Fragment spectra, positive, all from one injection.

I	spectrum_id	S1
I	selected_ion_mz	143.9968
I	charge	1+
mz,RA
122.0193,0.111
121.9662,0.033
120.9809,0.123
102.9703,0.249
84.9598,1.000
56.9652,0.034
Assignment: Likely inorganic or metal-containing ion. Retention 0.2 min.

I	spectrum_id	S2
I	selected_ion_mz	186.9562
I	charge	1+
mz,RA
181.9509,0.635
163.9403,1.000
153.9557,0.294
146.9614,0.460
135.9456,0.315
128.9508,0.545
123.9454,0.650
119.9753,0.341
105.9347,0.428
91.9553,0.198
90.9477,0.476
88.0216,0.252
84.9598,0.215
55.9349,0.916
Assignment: Likely inorganic or metal-containing ion. Retention 0.2 min.

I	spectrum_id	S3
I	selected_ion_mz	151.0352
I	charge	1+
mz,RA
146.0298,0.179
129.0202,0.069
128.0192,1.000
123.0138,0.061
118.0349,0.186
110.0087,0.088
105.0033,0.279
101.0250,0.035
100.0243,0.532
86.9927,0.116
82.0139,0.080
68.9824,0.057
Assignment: Probably not a sample metabolite as such: magnesium adduct ion, MgC5H7N2O2+. Retention 0.2 min.

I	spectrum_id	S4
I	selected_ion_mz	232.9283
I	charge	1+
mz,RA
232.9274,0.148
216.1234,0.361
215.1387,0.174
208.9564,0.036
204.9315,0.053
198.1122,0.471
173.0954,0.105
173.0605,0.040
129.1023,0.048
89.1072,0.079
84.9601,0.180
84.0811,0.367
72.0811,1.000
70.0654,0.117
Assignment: Unassigned. Retention 0.2 min.

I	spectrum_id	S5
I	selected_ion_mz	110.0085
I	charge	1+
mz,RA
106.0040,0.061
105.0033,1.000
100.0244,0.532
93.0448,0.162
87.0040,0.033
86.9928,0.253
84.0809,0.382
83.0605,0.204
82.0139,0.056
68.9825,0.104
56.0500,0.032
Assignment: Probably not a sample metabolite as such: magnesium adduct ion, MgC3H4NO2+. A better scan would help confirm this. Retention 0.2 min.

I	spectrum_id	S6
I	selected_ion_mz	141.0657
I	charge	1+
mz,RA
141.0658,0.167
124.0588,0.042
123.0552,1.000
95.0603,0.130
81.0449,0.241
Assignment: [M+H]+ of C6H8N2O2; best candidate, uncertain: imidazole propionate, O=C(O)CCc1c[nH]cn1. Class: Azoles. Retention 0.3 min.
Peak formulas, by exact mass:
  141.0658 C6H9N2O2+ precursor
  123.0552 C6H7N2O+ loss of H2O
  95.0603 C5H7N2+ loss of CH2O2
  81.0449 C4H5N2+ loss of C2H4O2
Candidates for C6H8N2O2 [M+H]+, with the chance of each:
  imidazole propionate, O=C(O)CCc1c[nH]cn1 (0.53)
  2-(1,2-dihydropyrazin-2-yl)acetic acid, O=C(O)CC1C=NC=CN1 (0.05)
  not listed (0.42)

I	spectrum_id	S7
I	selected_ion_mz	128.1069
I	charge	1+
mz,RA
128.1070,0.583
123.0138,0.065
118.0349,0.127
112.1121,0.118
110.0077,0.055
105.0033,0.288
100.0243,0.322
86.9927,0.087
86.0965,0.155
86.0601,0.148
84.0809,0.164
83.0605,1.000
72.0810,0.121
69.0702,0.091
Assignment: Ion formula probably C7H14NO+. Some main peaks are unassigned, so the spectrum may be mixed. Retention 0.3 min.

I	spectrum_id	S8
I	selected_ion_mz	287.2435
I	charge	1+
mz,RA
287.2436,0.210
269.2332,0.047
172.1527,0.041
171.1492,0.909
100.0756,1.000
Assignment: [M+H]+ of C14H30N4O2, probably N1,N12-Diacetylspermine, CC(=O)NCCCNCCCCNCCCNC(C)=O. Retention 0.3 min.
Peak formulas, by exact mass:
  287.2436 C14H31N4O2+ precursor
  269.2332 C14H29N4O+ loss of H2O
  171.1492 C9H19N2O+ from *CCCCNCCCNC(C)=O
  100.0756 C5H10NO+ from *CCCNC(C)=O
Candidates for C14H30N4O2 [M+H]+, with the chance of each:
  N1,N12-Diacetylspermine, CC(=O)NCCCNCCCCNCCCNC(C)=O (0.73)
  not listed (0.27)

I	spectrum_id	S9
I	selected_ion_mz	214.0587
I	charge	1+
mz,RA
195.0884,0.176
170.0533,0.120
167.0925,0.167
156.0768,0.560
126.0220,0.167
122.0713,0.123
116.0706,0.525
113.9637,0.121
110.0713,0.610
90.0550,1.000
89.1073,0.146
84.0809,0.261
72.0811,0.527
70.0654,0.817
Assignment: [M+K]+ of C6H13N3O3, probably Citrulline, NC(=O)NCCCC(N)C(=O)O. Class: Carboxylic acids and derivatives. Another ion of the same compound would help confirm this. Retention 0.3 min.
Peak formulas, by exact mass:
  156.0768 C6H10N3O2+ loss of H3KO
  122.0713 C6H8N3+ loss of H5KO3
  116.0706 C5H10NO2+ from *CCCC(N)C(=O)O
  110.0713 C5H8N3+
  90.0550 C3H8NO2+
  89.1073 C4H13N2+
  84.0809 C5H10N+
  72.0811 C4H10N+
  70.0654 C4H8N+

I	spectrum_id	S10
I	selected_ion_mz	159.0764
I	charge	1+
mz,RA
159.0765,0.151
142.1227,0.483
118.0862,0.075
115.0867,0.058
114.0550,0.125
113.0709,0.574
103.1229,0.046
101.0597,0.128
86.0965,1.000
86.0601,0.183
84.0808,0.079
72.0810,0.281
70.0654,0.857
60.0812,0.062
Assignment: Composition C6H11N2O3+; not identified further. A better scan would help confirm this. Retention 0.3 min.
Peak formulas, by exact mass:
  159.0765 C6H11N2O3+ precursor
  115.0867 C5H11N2O+ loss of CO2
  114.0550 C5H8NO2+ loss of CH3NO
  113.0709 C5H9N2O+ loss of CH2O2
  101.0597 C5H9O2+ loss of CH2N2O
  86.0601 C4H8NO+ loss of C2H3NO2
  84.0808 C5H10N+ loss of CHNO3
  72.0810 C4H10N+ loss of C2HNO3
  70.0654 C4H8N+ loss of C2H3NO3
  60.0812 C3H10N+ loss of C3HNO3

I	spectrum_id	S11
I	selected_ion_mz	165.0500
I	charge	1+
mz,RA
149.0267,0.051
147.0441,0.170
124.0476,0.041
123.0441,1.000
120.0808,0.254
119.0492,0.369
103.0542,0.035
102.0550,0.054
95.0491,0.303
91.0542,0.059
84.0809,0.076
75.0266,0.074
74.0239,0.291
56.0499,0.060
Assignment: Fragments with one fitting formula: 102.0550 C4H8NO2+, 91.0542 C7H7+, 74.0239 C2H4NO2+. Retention 0.3 min.

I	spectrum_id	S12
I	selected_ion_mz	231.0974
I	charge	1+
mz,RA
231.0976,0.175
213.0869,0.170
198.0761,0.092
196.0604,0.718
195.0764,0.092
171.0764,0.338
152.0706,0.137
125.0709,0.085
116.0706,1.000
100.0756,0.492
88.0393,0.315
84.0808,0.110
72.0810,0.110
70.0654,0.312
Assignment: [M+H]+ of C9H14N2O5; probably Aspartyl-proline, NC(CC(=O)O)C(=O)N1CCCC1C(=O)O or a near isomer. Class: Carboxylic acids and derivatives. Retention 0.3 min.
Peak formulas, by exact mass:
  231.0976 C9H15N2O5+ precursor
  213.0869 C9H13N2O4+ loss of H2O
  196.0604 C9H10NO4+ loss of H2O + NH3
  195.0764 C9H11N2O3+ loss of 2 H2O
  171.0764 C7H11N2O3+ loss of C2H4O2
  152.0706 C8H10NO2+ loss of CH5NO3
  125.0709 C6H9N2O+
  116.0706 C5H10NO2+
  100.0756 C5H10NO+
  88.0393 C3H6NO2+
  84.0808 C5H10N+
  72.0810 C4H10N+
  70.0654 C4H8N+
Candidates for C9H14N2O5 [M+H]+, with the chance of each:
  Aspartyl-proline, NC(CC(=O)O)C(=O)N1CCCC1C(=O)O (0.70)
  not listed (0.30)

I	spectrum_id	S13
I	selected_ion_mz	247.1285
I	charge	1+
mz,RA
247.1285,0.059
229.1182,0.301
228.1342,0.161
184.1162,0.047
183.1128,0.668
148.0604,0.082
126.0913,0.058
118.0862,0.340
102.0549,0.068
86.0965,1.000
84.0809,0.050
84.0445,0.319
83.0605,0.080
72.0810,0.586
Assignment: [M+H]+ of C10H18N2O5; a weak lead is H-glu-val-oh, CC(C)C(NC(=O)C(N)CCC(=O)O)C(=O)O or something close to it. Class: Carboxylic acids and derivatives. Retention 0.3 min.
Peak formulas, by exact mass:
  247.1285 C10H19N2O5+ precursor
  229.1182 C10H17N2O4+ loss of H2O
  183.1128 C9H15N2O2+ loss of CH2O2 + H2O
  148.0604 C5H10NO4+ loss of C5H9NO
  126.0913 C7H12NO+
  118.0862 C5H12NO2+
  102.0549 C4H8NO2+
  86.0965 C5H12N+
  84.0809 C5H10N+
  84.0445 C4H6NO+
  83.0605 C4H7N2+
  72.0810 C4H10N+
Candidates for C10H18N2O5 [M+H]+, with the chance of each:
  H-glu-val-oh, CC(C)C(NC(=O)C(N)CCC(=O)O)C(=O)O (0.42)
  gamma-glutamylvaline, CC(C)C(NC(=O)CCC(N)C(=O)O)C(=O)O (0.11)
  not listed (0.47)

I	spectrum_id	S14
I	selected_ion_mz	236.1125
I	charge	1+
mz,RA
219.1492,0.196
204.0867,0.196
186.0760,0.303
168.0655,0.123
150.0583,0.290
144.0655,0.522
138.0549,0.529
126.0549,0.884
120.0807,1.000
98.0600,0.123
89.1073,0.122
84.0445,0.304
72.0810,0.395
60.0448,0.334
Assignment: [M+H]+ of C9H17NO6; a weak lead is Methyl 2-acetamido-2-deoxy-glucopyranoside, COC1OC(CO)C(O)C(O)C1NC(C)=O or something close to it. Retention 0.4 min.
Peak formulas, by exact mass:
  204.0867 C8H14NO5+ loss of CH4O
  186.0760 C8H12NO4+ loss of CH6O2
  168.0655 C8H10NO3+ loss of CH8O3
  144.0655 C6H10NO3+ loss of C3H8O3
  138.0549 C7H8NO2+ loss of C2H10O4
  126.0549 C6H8NO2+
  120.0807 C8H10N+
  98.0600 C5H8NO+
  84.0445 C4H6NO+
  72.0810 C4H10N+
  60.0448 C2H6NO+
Candidates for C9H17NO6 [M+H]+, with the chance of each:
  Methyl 2-acetamido-2-deoxy-glucopyranoside, COC1OC(CO)C(O)C(O)C1NC(C)=O (0.20)
  COC1C(O)C(CO)OC(O)C1NC(C)=O (0.03)
  not listed (0.77)

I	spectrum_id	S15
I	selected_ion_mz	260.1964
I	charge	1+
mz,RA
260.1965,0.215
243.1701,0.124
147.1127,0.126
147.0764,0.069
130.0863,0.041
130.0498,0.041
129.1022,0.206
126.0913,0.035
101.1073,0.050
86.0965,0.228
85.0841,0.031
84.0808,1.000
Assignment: [M+H]+ of C12H25N3O3; a weak lead is H-Lys-Leu-OH, CC(C)CC(NC(=O)C(N)CCCCN)C(=O)O or something close to it. Retention 0.4 min.
Peak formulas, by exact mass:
  260.1965 C12H26N3O3+ precursor
  243.1701 C12H23N2O3+ loss of NH3
  147.1127 C6H15N2O2+
  147.0764 C5H11N2O3+
  130.0863 C6H12NO2+
  130.0498 C5H8NO3+
  129.1022 C6H13N2O+
  101.1073 C5H13N2+
  86.0965 C5H12N+
  84.0808 C5H10N+
Candidates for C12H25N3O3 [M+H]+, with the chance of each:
  H-Lys-Leu-OH, CC(C)CC(NC(=O)C(N)CCCCN)C(=O)O (0.57)
  Lysyl-Isoleucine, CCC(C)C(NC(=O)C(N)CCCCN)C(=O)O (0.04)
  not listed (0.39)

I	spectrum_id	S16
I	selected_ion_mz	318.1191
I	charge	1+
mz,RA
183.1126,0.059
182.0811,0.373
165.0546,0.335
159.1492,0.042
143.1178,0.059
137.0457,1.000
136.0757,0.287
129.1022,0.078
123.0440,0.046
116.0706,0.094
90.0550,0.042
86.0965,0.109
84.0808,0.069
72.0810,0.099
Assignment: Formula candidates: C14H16N5O4+ 0.28; C14H24NO3S2+ 0.20. Fragments with one fitting formula: 143.1178 C7H15N2O+, 137.0457 C5H5N4O+, 136.0757 C8H10NO+, 129.1022 C6H13N2O+, 116.0706 C5H10NO2+, 86.0965 C5H12N+, 84.0808 C5H10N+, 72.0810 C4H10N+. Often a marker: 136.0757 (tyrosine immonium); isomers are possible. Retention 0.4 min.

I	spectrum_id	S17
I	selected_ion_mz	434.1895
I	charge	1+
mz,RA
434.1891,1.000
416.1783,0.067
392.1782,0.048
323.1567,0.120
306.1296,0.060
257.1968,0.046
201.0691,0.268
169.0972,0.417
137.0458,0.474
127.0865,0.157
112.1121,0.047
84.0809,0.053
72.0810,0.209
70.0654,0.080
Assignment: Ion C17H32N5O4S2+, likely [M+H]+ of C17H31N5O4S2; structure open. A better scan would help confirm this. Retention 0.4 min.
Peak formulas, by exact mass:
  434.1891 C17H32N5O4S2+ precursor
  416.1783 C17H30N5O3S2+ loss of H2O
  392.1782 C15H30N5O3S2+ loss of C2H2O
  323.1567 C12H27N4O2S2+
  306.1296 C12H24N3O2S2+
  257.1968 C12H25N4O2+
  169.0972 C8H13N2O2+
  127.0865 C6H11N2O+
  112.1121 C7H14N+
  84.0809 C5H10N+
  72.0810 C4H10N+
  70.0654 C4H8N+

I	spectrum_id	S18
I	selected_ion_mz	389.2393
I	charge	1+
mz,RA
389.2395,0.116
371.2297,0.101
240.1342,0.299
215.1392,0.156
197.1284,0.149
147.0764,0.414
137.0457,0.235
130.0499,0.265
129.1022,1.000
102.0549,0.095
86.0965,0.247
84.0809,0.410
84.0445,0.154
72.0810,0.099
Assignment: [M+H]+ of C17H32N4O6; a weak lead is Lys-Glu-Ile, CCC(C)C(NC(=O)C(CCC(=O)O)NC(=O)C(N)CCCCN)C(=O)O or something close to it. Retention 0.4 min.
Peak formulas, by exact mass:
  389.2395 C17H33N4O6+ precursor
  371.2297 C17H31N4O5+ loss of H2O
  240.1342 C11H18N3O3+
  215.1392 C10H19N2O3+
  197.1284 C10H17N2O2+
  147.0764 C5H11N2O3+
  137.0457 C5H5N4O+
  130.0499 C5H8NO3+
  129.1022 C6H13N2O+
  102.0549 C4H8NO2+
  86.0965 C5H12N+
  84.0809 C5H10N+
  84.0445 C4H6NO+
  72.0810 C4H10N+

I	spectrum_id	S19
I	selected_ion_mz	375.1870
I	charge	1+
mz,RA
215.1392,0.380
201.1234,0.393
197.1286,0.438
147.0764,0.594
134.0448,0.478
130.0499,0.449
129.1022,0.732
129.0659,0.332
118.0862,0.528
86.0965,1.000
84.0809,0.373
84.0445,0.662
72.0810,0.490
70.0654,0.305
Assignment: [M+H]+ of C15H26N4O7; a weak lead is Leu-Asp-Gln, CC(C)CC(N)C(=O)NC(CC(=O)O)C(=O)NC(CCC(N)=O)C(=O)O or something close to it. Retention 0.4 min.
Peak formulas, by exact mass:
  215.1392 C10H19N2O3+
  201.1234 C9H17N2O3+
  197.1286 C10H17N2O2+
  147.0764 C5H11N2O3+
  134.0448 C4H8NO4+
  130.0499 C5H8NO3+
  129.1022 C6H13N2O+
  129.0659 C5H9N2O2+
  118.0862 C5H12NO2+
  86.0965 C5H12N+
  84.0809 C5H10N+
  84.0445 C4H6NO+
  72.0810 C4H10N+
  70.0654 C4H8N+
Candidates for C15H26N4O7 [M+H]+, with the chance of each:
  Leu-Asp-Gln, CC(C)CC(N)C(=O)NC(CC(=O)O)C(=O)NC(CCC(N)=O)C(=O)O (0.16)
  not listed (0.84)

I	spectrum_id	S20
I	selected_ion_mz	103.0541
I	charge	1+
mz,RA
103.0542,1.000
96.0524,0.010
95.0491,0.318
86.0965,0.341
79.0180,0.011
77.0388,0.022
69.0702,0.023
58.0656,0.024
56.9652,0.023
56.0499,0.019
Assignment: Fragments with one fitting formula: 77.0388 C6H5+. Retention 0.5 min.

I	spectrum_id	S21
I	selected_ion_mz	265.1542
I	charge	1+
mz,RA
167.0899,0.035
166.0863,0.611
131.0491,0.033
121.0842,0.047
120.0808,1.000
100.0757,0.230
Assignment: [M+H]+ of C14H20N2O3; a weak lead is 2-(5-aminopentanoylamino)-3-phenylpropanoic acid, NCCCCC(=O)NC(Cc1ccccc1)C(=O)O or something close to it. Class: Carboxylic acids and derivatives. Retention 0.5 min.
Peak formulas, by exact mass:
  166.0863 C9H12NO2+ loss of C5H9NO
  120.0808 C8H10N+
  100.0757 C5H10NO+
Candidates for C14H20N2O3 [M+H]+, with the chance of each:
  2-(5-aminopentanoylamino)-3-phenylpropanoic acid, NCCCCC(=O)NC(Cc1ccccc1)C(=O)O (0.24)
  2-(4-aminopentanoylamino)-3-phenylpropanoic acid, CC(N)CCC(=O)NC(Cc1ccccc1)C(=O)O (0.11)
  2-[(4-amino-2-methylbutanoyl)amino]-3-phenylpropanoic acid, CC(CCN)C(=O)NC(Cc1ccccc1)C(=O)O (0.04)
  not listed (0.61)

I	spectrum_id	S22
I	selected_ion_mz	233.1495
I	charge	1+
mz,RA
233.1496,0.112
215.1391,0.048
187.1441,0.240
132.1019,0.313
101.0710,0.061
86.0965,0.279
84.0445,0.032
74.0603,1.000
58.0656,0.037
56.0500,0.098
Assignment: Ion C10H21N2O4+, likely [M+H]+ of C10H20N2O4; structure open. Retention 0.5 min.
Peak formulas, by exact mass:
  233.1496 C10H21N2O4+ precursor
  215.1391 C10H19N2O3+ loss of H2O
  187.1441 C9H19N2O2+ loss of CH2O2
  132.1019 C6H14NO2+
  101.0710 C4H9N2O+
  86.0965 C5H12N+
  74.0603 C3H8NO+
  56.0500 C3H6N+
Candidates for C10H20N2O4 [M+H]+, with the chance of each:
  Threonylleucine, CC(C)CC(NC(=O)C(N)C(C)O)C(=O)O (0.30)
  Thr-Ile, CCC(C)C(NC(=O)C(N)C(C)O)C(=O)O (0.10)
  not listed (0.60)

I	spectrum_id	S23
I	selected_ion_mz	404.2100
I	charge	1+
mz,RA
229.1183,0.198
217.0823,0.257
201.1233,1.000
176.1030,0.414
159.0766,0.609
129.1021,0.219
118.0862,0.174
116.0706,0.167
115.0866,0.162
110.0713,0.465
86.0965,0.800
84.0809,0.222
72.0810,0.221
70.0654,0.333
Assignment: Fragments with one fitting formula: 159.0766 C6H11N2O3+, 129.1021 C6H13N2O+, 118.0862 C5H12NO2+, 116.0706 C5H10NO2+, 115.0866 C5H11N2O+, 110.0713 C5H8N3+, 86.0965 C5H12N+, 84.0809 C5H10N+, 72.0810 C4H10N+, 70.0654 C4H8N+. Often a marker: 110.0713 (histidine immonium), 86.0965 (leucine or isoleucine immonium), 84.0809 (lysine or pipecolate immonium); isomers are possible. Retention 0.5 min.

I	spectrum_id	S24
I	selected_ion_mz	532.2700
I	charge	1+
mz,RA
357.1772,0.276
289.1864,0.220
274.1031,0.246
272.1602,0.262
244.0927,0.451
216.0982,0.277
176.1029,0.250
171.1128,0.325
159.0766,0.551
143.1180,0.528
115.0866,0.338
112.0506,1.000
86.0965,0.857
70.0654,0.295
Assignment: Fragments with one fitting formula: 171.1128 C8H15N2O2+, 159.0766 C6H11N2O3+, 143.1180 C7H15N2O+, 115.0866 C5H11N2O+, 112.0506 C4H6N3O+, 86.0965 C5H12N+, 70.0654 C4H8N+. Often a marker: 86.0965 (leucine or isoleucine immonium), 70.0654 (proline immonium); isomers are possible. Retention 0.5 min.

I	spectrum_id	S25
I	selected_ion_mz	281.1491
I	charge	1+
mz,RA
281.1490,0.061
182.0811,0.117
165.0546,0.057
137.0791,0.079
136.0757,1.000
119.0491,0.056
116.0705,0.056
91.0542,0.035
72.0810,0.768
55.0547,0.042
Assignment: [M+H]+ of C14H20N2O4; a weak lead is Val-Tyr, CC(C)C(N)C(=O)NC(Cc1ccc(O)cc1)C(=O)O or something close to it. Retention 0.6 min.
Peak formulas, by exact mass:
  281.1490 C14H21N2O4+ precursor
  182.0811 C9H12NO3+ loss of C5H9NO
  165.0546 C9H9O3+
  136.0757 C8H10NO+
  119.0491 C8H7O+
  116.0705 C5H10NO2+
  72.0810 C4H10N+
  55.0547 C4H7+
Candidates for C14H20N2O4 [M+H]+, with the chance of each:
  Val-Tyr, CC(C)C(N)C(=O)NC(Cc1ccc(O)cc1)C(=O)O (0.22)
  Tyrosyl-Valine, CC(C)C(NC(=O)C(N)Cc1ccc(O)cc1)C(=O)O (0.05)
  not listed (0.73)

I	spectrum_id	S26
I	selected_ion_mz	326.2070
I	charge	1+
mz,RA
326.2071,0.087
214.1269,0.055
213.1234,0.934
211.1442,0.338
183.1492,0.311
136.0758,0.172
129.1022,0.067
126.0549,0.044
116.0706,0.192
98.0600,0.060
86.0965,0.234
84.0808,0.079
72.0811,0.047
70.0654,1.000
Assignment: [M+H]+ of C16H27N3O4; a weak lead is Ile-Pro-Pro, CCC(C)C(N)C(=O)N1CCCC1C(=O)N1CCCC1C(=O)O or something close to it. Class: Polypeptides. Retention 0.6 min.
Peak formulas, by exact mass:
  326.2071 C16H28N3O4+ precursor
  213.1234 C10H17N2O3+
  211.1442 C11H19N2O2+
  183.1492 C10H19N2O+
  136.0758 C8H10NO+
  129.1022 C6H13N2O+
  126.0549 C6H8NO2+
  116.0706 C5H10NO2+
  98.0600 C5H8NO+
  86.0965 C5H12N+
  84.0808 C5H10N+
  72.0811 C4H10N+
  70.0654 C4H8N+
Candidates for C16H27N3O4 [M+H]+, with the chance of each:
  Ile-Pro-Pro, CCC(C)C(N)C(=O)N1CCCC1C(=O)N1CCCC1C(=O)O (0.56)
  Leu-Pro-Pro, CC(C)CC(N)C(=O)N1CCCC1C(=O)N1CCCC1C(=O)O (0.13)
  not listed (0.31)

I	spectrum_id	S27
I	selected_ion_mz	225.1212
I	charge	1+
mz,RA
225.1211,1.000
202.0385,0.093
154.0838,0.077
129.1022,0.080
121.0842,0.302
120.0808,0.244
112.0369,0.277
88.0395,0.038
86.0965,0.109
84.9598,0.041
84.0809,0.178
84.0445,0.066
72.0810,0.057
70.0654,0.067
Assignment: Ion C9H18N2NaO3+, likely [M+Na]+ of C9H18N2O3; structure open. A better scan would help confirm this. Retention 0.6 min.
Peak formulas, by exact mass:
  225.1211 C9H18N2NaO3+ precursor
  154.0838 C6H13NNaO2+ loss of C3H5NO
  129.1022 C6H13N2O+ loss of C3H5NaO2
  120.0808 C8H10N+
  112.0369 C3H7NNaO2+
  88.0395 C3H6NO2+
  86.0965 C5H12N+
  84.0809 C5H10N+
  84.0445 C4H6NO+
  72.0810 C4H10N+
  70.0654 C4H8N+
Candidates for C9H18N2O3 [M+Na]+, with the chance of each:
  Ala-Leu, CC(C)CC(NC(=O)C(C)N)C(=O)O (0.19)
  Leu-ala, CC(C)CC(N)C(=O)NC(C)C(=O)O (0.09)
  Ala-Ile, CCC(C)C(NC(=O)C(C)N)C(=O)O (0.08)
  H-ile-ala-oh, CCC(C)C(N)C(=O)NC(C)C(=O)O (0.06)
  not listed (0.58)

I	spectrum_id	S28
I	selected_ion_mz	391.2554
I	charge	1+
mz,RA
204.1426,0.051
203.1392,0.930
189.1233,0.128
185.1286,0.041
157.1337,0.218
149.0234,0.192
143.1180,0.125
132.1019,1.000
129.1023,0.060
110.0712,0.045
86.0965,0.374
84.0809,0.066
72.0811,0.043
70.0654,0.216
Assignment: Formula candidates: C17H35N4O6+ 0.66. If right, neutral C17H34N4O6, [M+H]+. Assuming C17H35N4O6+: peaks explained: 203.1392 C9H19N2O3+, 189.1233 C8H17N2O3+, 185.1286 C9H17N2O2+, 157.1337 C8H17N2O+, 149.0234 C8H5O3+, 143.1180 C7H15N2O+, 132.1019 C6H14NO2+, 129.1023 C6H13N2O+, 110.0712 C5H8N3+, 86.0965 C5H12N+, 84.0809 C5H10N+, 72.0811 C4H10N+, 70.0654 C4H8N+. Retention 0.6 min.

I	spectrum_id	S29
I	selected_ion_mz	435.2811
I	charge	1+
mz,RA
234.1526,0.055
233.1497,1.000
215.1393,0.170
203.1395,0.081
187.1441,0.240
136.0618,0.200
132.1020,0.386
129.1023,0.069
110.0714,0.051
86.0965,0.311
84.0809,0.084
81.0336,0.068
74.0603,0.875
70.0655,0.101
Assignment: Formula candidates: C19H39N4O7+ 0.36. Fragments with one fitting formula: 136.0618 C5H6N5+, 132.1020 C6H14NO2+, 129.1023 C6H13N2O+, 110.0714 C5H8N3+, 86.0965 C5H12N+, 84.0809 C5H10N+, 81.0336 C5H5O+, 74.0603 C3H8NO+, 70.0655 C4H8N+. Often a marker: 136.0618 (protonated adenine), 86.0965 (leucine or isoleucine immonium); isomers are possible. Retention 0.6 min.

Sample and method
Source: Homo sapiens
Acquired on: Q Exactive
Study design: Human stool samples from people with inflammatory bowel disease were analysed by untargeted LC-MS/MS in positive mode. The set includes solvent blanks, washes, standard mixes and a QC.
Preparation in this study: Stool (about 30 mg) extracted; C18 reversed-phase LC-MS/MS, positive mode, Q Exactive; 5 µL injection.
Run details: material: feces; clinical group: inflammatory bowel disease; method: C18 reversed-phase, positive mode, Q Exactive
Study: SEED - Hyperbaric
Keywords: stool
Repository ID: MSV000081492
